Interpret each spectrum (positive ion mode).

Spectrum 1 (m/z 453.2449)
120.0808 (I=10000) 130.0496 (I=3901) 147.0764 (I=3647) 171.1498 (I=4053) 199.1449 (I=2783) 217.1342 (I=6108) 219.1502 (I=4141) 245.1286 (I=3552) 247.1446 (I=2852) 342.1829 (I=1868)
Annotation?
Fragments with one fitting formula: 130.0496 C5H8NO3+. Observed at 4.1 min.

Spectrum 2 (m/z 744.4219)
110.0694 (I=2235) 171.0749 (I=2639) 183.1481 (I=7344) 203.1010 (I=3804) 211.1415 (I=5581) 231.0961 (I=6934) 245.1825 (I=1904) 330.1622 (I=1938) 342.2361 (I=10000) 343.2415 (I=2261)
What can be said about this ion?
Unassigned. Observed at 4.5 min.

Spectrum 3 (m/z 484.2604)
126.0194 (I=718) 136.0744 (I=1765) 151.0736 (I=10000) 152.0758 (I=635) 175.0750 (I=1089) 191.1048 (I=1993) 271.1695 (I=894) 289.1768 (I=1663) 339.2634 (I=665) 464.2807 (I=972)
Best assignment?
Ranked ion formulas (unconfirmed): C27H38N3O3S+ (87% of fragment height). Observed at 4.5 min.

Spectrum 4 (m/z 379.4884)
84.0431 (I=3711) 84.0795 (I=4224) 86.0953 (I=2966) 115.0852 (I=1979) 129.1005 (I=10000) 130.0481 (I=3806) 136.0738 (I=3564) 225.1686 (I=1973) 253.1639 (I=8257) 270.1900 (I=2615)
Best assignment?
Fragments with one fitting formula: 130.0481 C5H8NO3+, 115.0852 C5H11N2O+, 86.0953 C5H12N+, 84.0795 C5H10N+, 84.0431 C4H6NO+. Observed at 2.9 min.

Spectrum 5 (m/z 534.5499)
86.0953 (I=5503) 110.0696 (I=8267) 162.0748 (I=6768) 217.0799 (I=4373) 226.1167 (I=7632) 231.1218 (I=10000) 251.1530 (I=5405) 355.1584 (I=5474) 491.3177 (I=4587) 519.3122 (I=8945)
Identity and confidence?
Fragments with one fitting formula: 86.0953 C5H12N+. Observed at 2.9 min.

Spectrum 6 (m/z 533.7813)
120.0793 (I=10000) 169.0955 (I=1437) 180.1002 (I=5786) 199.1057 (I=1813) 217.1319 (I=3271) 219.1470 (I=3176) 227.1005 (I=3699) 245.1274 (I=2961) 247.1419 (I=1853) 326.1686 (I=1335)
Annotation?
Not annotated. Observed at 4.8 min.

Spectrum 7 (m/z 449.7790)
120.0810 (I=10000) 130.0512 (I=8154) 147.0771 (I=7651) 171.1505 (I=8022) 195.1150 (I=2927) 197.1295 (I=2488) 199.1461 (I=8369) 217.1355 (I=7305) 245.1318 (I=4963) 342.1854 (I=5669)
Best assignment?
No annotation. Observed at 4.1 min.

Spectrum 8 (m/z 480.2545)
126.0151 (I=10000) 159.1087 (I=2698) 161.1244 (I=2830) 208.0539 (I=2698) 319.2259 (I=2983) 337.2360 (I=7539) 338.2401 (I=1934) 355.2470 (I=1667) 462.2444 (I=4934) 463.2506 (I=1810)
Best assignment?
Losses from the precursor: H2O to 462.2444. Observed at 4.0 min.

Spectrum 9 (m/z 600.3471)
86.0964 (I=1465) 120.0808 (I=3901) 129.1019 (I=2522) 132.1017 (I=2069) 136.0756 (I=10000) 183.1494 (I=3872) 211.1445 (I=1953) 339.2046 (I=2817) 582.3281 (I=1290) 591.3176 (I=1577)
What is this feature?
Fragments with one fitting formula: 136.0756 C8H10NO+, 132.1017 C6H14NO2+, 86.0964 C5H12N+. Observed at 4.1 min.

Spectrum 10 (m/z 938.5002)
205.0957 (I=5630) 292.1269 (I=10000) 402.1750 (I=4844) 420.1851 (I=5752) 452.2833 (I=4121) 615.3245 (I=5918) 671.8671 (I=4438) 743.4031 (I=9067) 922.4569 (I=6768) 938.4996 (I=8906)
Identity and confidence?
No annotation. Observed at 4.6 min.

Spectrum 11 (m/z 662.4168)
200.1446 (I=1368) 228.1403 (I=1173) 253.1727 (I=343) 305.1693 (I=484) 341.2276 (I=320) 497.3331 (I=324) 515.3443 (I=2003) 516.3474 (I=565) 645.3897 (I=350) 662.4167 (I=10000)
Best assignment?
Losses from the precursor: NH3 to 645.3897. Ranked ion formulas (unconfirmed): C36H60N3O6S+ (90% of fragment height). Observed at 3.4 min.

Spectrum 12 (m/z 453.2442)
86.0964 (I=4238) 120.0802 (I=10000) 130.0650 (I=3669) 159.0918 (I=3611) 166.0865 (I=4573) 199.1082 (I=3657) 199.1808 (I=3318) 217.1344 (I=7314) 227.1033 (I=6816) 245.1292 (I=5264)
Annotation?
Fragments with one fitting formula: 130.0650 C9H8N+, 86.0964 C5H12N+. Observed at 4.1 min.

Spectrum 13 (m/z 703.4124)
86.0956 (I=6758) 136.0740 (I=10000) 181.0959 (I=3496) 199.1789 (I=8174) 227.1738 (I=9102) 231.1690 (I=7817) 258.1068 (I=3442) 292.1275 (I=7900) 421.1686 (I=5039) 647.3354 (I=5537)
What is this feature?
Fragments with one fitting formula: 86.0956 C5H12N+. Observed at 4.6 min.

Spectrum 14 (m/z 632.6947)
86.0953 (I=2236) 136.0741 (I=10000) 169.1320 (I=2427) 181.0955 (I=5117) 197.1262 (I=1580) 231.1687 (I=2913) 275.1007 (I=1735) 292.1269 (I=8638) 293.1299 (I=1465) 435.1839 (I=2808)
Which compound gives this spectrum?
Fragments with one fitting formula: 86.0953 C5H12N+. Observed at 4.5 min.

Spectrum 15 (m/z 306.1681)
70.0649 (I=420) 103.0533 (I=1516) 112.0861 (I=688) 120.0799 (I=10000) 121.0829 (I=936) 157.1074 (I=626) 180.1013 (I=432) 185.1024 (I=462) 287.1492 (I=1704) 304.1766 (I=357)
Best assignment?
Fragments with one fitting formula: 103.0533 C8H7+. Observed at 3.1 min.

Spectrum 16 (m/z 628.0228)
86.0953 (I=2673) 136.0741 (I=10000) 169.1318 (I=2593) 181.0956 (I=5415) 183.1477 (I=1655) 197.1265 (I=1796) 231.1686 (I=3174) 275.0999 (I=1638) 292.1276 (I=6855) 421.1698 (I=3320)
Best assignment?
Fragments with one fitting formula: 86.0953 C5H12N+. Observed at 4.4 min.

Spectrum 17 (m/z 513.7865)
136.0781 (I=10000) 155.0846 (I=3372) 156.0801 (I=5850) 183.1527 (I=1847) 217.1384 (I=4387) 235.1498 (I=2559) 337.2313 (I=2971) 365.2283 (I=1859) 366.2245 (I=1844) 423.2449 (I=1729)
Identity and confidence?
Fragments with one fitting formula: 156.0801 C11H10N+, 155.0846 C12H11+. Observed at 3.5 min.

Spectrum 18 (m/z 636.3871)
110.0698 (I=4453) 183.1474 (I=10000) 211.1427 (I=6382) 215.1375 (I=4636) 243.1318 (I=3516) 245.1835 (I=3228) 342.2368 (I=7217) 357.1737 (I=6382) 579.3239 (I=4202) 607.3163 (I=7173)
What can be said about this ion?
Fragments with one fitting formula: 110.0698 C5H8N3+. Observed at 4.5 min.

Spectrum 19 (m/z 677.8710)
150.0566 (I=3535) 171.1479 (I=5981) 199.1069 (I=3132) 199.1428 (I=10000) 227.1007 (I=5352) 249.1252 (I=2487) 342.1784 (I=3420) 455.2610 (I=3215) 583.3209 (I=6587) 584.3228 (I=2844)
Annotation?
Unassigned. Observed at 4.4 min.

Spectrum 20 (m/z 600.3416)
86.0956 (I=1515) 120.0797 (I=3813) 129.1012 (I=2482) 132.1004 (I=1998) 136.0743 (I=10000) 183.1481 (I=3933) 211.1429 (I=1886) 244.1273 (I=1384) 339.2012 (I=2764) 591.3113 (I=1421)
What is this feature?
Fragments with one fitting formula: 86.0956 C5H12N+. Observed at 4.1 min.

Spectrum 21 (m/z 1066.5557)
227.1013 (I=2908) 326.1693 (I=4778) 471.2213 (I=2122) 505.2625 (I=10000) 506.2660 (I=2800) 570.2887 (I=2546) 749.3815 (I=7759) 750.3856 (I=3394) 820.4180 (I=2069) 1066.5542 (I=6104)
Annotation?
Ion C56H76N9O12+, likely [M+H]+ of C56H75N9O12; structure open. Confidence 0.73. Observed at 4.8 min.
Chance of each structure for C56H75N9O12 [M+H]+: COC(=O)C(Cc1ccccc1)NC(=O)C(NC(=O)C(CCC(=O)O)NC(=O)C1CCCN1C(=O)C(Cc1ccccc1)NC(=O)C1CCCN1C(=O)C(C)NC(=O)C(NC(=O)C(N)Cc1ccccc1)C(C)C)C(C)C (in silico) 15% | something else 85%

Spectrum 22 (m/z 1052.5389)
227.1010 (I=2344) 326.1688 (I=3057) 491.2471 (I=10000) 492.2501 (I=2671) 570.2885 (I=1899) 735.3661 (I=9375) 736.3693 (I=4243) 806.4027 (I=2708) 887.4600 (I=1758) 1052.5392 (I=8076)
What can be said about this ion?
Tentatively CC(NC(=O)C(NC(=O)C(N)Cc1ccccc1)C(C)C)C(=O)N1CCCC1C(=O)NC(Cc1ccccc1)C(=O)N1CCCC1C(=O)NC(CCC(=O)O)C(=O)NC(C(=O)NC(Cc1ccccc1)C(=O)O)C(C)C or a related isomer (C55H73N9O12, [M+H]+). Class: Carboxylic acids and derivatives. Confidence 0.67. Observed at 4.4 min.
Chance of each structure for C55H73N9O12 [M+H]+: CC(NC(=O)C(NC(=O)C(N)Cc1ccccc1)C(C)C)C(=O)N1CCCC1C(=O)NC(Cc1ccccc1)C(=O)N1CCCC1C(=O)NC(CCC(=O)O)C(=O)NC(C(=O)NC(Cc1ccccc1)C(=O)O)C(C)C 67% | something else 33%

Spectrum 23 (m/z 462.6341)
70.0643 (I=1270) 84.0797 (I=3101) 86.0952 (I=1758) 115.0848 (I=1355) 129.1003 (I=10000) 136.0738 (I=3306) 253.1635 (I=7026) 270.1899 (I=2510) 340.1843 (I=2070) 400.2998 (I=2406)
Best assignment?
Fragments with one fitting formula: 115.0848 C5H11N2O+, 86.0952 C5H12N+, 84.0797 C5H10N+, 70.0643 C4H8N+. Observed at 3.0 min.

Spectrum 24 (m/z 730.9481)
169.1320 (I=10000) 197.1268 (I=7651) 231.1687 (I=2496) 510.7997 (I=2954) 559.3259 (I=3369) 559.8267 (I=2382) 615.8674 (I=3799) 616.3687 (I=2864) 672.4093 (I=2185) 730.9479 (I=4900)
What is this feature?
Unassigned. Observed at 4.4 min.

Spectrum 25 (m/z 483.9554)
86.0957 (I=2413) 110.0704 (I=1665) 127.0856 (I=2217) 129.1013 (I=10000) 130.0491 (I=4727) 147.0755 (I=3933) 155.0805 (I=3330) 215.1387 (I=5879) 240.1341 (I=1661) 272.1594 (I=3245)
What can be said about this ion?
Fragments with one fitting formula: 130.0491 C5H8NO3+, 86.0957 C5H12N+. Observed at 3.1 min.

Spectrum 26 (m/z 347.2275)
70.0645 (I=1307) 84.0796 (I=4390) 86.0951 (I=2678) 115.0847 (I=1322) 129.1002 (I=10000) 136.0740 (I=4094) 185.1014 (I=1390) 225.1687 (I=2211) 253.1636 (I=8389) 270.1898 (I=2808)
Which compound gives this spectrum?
Fragments with one fitting formula: 115.0847 C5H11N2O+, 86.0951 C5H12N+, 84.0796 C5H10N+, 70.0645 C4H8N+. Ranked ion formulas (unconfirmed): C15H31N4O5+ (89% of fragment height). Observed at 3.0 min.

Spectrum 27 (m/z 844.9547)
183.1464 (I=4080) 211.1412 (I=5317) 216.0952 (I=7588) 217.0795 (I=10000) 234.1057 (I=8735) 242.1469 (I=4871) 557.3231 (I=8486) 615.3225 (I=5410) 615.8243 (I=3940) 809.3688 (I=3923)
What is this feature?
Unknown. Observed at 4.3 min.

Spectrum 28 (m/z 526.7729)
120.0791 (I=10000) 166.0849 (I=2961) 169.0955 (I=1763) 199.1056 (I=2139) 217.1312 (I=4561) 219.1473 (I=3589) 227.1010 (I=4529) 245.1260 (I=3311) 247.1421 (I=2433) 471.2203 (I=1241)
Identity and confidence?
No confident match or formula. Observed at 4.5 min.

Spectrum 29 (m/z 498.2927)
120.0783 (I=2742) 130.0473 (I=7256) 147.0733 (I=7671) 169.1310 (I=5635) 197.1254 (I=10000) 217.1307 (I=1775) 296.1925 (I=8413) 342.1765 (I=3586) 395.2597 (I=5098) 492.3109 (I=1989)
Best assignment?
No confident match or formula. Observed at 4.2 min.

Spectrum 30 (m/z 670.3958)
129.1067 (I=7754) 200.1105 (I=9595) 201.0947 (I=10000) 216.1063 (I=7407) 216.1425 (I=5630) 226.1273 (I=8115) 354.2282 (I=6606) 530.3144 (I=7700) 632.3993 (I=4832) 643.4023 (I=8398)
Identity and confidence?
No annotation. Observed at 3.3 min.

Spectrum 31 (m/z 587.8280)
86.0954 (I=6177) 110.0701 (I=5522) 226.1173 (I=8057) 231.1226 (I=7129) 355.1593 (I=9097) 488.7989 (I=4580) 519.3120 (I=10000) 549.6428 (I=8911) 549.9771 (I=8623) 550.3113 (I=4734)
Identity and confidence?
Fragments with one fitting formula: 86.0954 C5H12N+. Observed at 3.0 min.

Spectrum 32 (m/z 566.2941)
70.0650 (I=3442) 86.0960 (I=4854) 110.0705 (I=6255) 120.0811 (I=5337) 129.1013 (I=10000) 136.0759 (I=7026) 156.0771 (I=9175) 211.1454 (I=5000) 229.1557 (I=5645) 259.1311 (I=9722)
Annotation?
Fragments with one fitting formula: 86.0960 C5H12N+, 70.0650 C4H8N+. Observed at 3.1 min.

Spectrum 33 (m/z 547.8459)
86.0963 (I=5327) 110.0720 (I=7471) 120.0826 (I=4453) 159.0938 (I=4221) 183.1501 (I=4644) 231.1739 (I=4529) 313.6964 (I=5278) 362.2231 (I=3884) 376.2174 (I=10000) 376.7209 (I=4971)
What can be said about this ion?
Fragments with one fitting formula: 86.0963 C5H12N+. Observed at 4.1 min.

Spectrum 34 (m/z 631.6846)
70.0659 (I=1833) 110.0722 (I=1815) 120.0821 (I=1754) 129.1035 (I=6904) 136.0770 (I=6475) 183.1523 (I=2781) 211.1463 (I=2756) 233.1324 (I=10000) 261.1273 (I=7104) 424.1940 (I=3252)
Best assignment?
Not annotated. Observed at 3.2 min.

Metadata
Species: Mus musculus
Mass spectrometer: impact
Study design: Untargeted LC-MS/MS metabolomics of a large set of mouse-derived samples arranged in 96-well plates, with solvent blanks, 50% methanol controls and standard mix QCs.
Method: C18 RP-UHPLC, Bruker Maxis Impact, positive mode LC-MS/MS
